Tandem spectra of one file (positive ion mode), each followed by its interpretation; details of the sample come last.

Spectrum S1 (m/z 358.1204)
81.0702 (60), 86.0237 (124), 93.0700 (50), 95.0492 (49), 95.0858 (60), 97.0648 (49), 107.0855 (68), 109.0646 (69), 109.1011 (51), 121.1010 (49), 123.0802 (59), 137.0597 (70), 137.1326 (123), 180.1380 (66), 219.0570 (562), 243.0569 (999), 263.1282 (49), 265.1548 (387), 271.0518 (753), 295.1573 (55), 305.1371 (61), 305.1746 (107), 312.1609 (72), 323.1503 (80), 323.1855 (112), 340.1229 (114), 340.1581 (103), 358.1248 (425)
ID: Best ion formula, uncertain: C20H21ClNO3+. tR 392 s.
Chance of each structure for C20H20ClNO3 [M+H]+: COc1ccc(C(=CC(=O)N2CCOCC2)c2ccc(Cl)cc2)cc1, p=0.09; O=C(C=Cc1ccc(OCc2cccc(Cl)c2)cc1)N1CCOCC1, p=0.05; none of these, p=0.86

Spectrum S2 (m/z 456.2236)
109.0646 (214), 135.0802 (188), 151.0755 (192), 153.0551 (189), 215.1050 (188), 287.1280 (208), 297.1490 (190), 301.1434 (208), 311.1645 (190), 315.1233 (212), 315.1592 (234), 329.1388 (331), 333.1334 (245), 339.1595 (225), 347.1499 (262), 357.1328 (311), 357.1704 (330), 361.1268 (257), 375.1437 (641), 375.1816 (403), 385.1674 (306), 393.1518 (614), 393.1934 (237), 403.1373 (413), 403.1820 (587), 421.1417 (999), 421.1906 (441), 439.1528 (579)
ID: Best ion formula, uncertain: C22H34NO9+. tR 329 s.

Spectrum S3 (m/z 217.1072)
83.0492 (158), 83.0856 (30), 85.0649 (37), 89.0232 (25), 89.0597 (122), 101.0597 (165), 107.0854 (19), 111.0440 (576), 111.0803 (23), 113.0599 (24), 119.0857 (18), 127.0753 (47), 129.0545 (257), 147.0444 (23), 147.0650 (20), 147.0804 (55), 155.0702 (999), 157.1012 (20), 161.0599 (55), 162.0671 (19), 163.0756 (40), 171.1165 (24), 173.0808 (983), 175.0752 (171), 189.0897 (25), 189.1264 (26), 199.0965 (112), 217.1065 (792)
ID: [M+H]+ of C10H16O5; best candidate, uncertain: Lactone G (AA-DEG), O=C1CCCCC(=O)OCCOCCO1. tR 280 s.
Chance of each structure for C10H16O5 [M+H]+: Lactone G (AA-DEG), O=C1CCCCC(=O)OCCOCCO1, p=0.61; none of these, p=0.39

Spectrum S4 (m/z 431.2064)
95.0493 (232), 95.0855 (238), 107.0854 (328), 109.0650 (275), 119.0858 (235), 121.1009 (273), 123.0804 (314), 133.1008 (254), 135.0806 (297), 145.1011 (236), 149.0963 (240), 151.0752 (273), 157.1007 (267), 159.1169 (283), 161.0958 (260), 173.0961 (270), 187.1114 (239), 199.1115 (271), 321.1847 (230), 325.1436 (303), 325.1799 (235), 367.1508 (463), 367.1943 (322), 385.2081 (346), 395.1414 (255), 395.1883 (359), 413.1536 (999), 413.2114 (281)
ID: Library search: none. No confident formula. Fragments with one fitting formula: 159.1169 C12H15+, 157.1007 C12H13+, 149.0963 C10H13O+, 135.0806 C9H11O+, 133.1008 C10H13+, 109.0650 C7H9O+, 107.0854 C8H11+, 95.0855 C7H11+. tR 399 s.

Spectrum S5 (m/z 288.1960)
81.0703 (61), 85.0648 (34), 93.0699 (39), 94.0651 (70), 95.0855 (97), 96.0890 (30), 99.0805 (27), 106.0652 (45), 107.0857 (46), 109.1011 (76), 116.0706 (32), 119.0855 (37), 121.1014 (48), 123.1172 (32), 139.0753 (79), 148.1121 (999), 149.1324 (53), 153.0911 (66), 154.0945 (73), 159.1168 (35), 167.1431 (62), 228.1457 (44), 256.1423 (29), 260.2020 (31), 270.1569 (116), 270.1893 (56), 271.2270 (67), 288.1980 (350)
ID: Best ion formula, uncertain: C18H26NO2+. tR 621 s.

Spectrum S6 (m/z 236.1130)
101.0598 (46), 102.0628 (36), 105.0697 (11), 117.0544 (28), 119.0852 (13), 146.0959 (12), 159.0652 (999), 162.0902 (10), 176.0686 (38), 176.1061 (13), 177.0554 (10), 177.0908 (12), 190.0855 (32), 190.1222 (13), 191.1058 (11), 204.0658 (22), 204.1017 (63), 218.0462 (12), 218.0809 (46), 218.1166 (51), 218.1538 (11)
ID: [M+NH4]+ of C9H14O6, probably triacetin, CC(=O)OCC(COC(C)=O)OC(C)=O. tR 303 s.
Chance of each structure for C9H14O6 [M+NH4]+: triacetin, CC(=O)OCC(COC(C)=O)OC(C)=O, p=0.80; 1,1-diacetyloxypropan-2-yl acetate, CC(=O)OC(C)C(OC(C)=O)OC(C)=O, p=0.04; none of these, p=0.16

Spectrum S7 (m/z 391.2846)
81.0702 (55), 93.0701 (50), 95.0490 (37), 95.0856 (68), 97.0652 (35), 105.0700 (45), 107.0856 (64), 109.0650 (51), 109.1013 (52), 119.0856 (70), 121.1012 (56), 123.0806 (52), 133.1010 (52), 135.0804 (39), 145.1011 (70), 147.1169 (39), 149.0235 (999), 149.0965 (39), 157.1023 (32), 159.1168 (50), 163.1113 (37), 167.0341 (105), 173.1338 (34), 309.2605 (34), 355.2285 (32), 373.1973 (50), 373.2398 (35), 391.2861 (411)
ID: C24H39O4+; most likely C24H38O4 as [M+H]+. No structure assigned. tR 576 s.
Chance of each structure for C24H38O4 [M+H]+: Dioctyl Phthalate, CCCCCCCCOC(=O)c1ccccc1C(=O)OCCCCCCCC, p=0.05; 12-Ketolithocholic acid, CC(CCC(=O)O)C1CCC2C3CCC4CC(O)CCC4(C)C3CC(=O)C12C, p=0.04; 2-hexadecoxycarbonylbenzoic acid, CCCCCCCCCCCCCCCCOC(=O)c1ccccc1C(=O)O, p=0.03; none of these, p=0.88

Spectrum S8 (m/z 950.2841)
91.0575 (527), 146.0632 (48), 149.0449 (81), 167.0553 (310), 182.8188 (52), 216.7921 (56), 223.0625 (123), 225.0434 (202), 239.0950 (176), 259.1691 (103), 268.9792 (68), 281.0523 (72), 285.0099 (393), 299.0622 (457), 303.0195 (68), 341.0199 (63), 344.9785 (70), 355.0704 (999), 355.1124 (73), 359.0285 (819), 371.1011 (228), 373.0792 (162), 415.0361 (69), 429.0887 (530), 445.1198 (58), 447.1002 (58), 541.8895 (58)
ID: Reads as siloxane background ion. tR 685 s.

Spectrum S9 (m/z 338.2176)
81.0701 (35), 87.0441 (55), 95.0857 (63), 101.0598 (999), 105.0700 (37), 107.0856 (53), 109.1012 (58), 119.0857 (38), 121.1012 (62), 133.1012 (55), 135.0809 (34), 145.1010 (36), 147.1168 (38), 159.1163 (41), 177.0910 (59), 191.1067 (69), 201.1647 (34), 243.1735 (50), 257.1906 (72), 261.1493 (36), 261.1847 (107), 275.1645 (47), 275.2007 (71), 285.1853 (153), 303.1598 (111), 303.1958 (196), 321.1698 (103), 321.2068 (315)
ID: Best ion formula, uncertain: C15H32NO7+. tR 484 s.

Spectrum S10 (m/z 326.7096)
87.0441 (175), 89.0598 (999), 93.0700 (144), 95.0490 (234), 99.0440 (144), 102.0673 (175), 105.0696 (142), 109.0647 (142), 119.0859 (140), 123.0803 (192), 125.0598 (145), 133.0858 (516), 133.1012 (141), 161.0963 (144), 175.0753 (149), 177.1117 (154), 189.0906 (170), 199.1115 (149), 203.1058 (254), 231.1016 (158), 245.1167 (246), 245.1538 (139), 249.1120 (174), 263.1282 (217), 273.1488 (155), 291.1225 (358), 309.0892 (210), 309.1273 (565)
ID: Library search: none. No confident formula. Fragments with one fitting formula: 125.0598 C7H9O2+, 109.0647 C7H9O+, 105.0696 C8H9+, 99.0440 C5H7O2+, 95.0490 C6H7O+, 93.0700 C7H9+, 89.0598 C4H9O2+, 87.0441 C4H7O2+. tR 287 s.

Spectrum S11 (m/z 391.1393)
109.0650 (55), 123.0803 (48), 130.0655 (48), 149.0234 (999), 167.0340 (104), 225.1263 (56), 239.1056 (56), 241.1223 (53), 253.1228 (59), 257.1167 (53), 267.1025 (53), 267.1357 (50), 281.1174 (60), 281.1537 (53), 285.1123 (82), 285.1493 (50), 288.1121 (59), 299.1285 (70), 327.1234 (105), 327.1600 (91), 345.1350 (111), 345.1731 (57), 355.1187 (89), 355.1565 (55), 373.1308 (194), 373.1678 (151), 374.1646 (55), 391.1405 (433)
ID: Best ion formula, uncertain: C20H23O8+. Another ion of the same compound would help confirm this. tR 285 s.

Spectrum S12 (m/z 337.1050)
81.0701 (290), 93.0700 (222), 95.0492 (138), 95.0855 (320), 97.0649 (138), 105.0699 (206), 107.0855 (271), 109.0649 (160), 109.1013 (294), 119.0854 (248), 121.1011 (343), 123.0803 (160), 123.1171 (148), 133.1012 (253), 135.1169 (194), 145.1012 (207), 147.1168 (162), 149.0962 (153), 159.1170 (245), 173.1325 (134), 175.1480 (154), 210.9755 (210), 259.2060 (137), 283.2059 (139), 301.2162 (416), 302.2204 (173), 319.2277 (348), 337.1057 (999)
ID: Best ion formula, uncertain: C18H18NaO5+. tR 598 s.

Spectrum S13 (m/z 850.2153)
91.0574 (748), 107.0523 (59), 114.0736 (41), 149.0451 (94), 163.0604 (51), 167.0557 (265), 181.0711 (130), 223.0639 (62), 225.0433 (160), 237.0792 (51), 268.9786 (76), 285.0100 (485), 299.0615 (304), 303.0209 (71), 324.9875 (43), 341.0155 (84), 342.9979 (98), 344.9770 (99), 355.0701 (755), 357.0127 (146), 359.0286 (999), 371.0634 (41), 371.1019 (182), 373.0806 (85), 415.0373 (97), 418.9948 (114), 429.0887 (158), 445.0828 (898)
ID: Reads as siloxane background ion. tR 658 s.

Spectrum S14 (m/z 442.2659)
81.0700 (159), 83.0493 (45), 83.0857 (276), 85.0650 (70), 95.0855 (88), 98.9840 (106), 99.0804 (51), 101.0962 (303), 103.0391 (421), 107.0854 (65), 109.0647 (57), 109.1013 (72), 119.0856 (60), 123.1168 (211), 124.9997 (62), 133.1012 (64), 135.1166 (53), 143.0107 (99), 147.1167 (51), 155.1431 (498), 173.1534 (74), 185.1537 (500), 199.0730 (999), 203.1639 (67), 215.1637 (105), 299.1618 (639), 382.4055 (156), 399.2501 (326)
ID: C19H40NO10+; most likely C19H36O10 as [M+NH4]+. No structure assigned. A better scan would help confirm this. tR 626 s.

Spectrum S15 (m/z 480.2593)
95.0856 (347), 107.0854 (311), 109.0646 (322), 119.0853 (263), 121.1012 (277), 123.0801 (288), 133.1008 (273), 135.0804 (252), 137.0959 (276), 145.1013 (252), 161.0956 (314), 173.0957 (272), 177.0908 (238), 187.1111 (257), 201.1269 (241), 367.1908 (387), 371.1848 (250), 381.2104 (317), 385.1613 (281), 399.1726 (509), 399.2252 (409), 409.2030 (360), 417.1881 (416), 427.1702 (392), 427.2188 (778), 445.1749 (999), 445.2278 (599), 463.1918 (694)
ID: The ion is C25H38NO8+. tR 429 s.

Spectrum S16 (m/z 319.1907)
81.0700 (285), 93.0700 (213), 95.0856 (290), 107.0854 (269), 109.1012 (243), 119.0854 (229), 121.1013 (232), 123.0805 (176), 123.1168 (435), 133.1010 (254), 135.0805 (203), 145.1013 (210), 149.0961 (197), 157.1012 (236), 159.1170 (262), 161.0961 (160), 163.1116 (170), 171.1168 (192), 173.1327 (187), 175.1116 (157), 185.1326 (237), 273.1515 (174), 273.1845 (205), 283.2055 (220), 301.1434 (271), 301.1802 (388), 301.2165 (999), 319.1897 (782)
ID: The ion is C19H27O4+. tR 479 s.

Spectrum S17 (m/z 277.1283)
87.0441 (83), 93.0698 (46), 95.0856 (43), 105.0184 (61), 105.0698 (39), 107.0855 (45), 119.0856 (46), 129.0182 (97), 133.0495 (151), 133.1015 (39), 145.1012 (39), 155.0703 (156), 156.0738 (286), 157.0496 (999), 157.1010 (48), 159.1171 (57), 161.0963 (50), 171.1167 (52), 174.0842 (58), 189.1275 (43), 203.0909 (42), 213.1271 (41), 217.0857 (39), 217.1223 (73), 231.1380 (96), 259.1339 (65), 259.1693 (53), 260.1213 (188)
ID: Tentatively Triethyl citrate, CCOC(=O)CC(O)(CC(=O)OCC)C(=O)OCC or a related isomer (C12H20O7, [M+H]+). tR 413 s.
Chance of each structure for C12H20O7 [M+H]+: Triethyl citrate, CCOC(=O)CC(O)(CC(=O)OCC)C(=O)OCC, p=0.19; none of these, p=0.81

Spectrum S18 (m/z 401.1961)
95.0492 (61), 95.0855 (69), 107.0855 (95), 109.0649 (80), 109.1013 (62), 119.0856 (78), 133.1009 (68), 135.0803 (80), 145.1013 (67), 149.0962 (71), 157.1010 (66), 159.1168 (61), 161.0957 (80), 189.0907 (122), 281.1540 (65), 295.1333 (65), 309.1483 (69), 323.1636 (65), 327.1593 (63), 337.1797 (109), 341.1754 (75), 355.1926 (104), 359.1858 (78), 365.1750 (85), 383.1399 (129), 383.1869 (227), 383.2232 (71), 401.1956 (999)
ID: The ion is C23H29O6+. tR 450 s.

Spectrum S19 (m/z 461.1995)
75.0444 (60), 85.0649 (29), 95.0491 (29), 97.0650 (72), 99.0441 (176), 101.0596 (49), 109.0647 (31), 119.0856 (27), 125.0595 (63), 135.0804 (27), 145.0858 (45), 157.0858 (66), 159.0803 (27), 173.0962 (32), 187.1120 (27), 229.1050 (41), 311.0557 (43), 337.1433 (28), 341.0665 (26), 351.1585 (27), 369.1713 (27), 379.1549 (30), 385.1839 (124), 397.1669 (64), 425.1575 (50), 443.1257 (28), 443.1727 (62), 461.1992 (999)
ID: C19H34NaO11+; most likely C19H34O11 as [M+Na]+. No structure assigned. Another ion of the same compound would help confirm this. tR 323 s.

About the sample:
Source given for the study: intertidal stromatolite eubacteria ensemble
MS platform: Q Exactive
Run details: material: pool water (dissolved organic matter); method: C18 reverse phase, positive ESI, Q Exactive; site: S4; setting: stromatolite barrage pool
Title: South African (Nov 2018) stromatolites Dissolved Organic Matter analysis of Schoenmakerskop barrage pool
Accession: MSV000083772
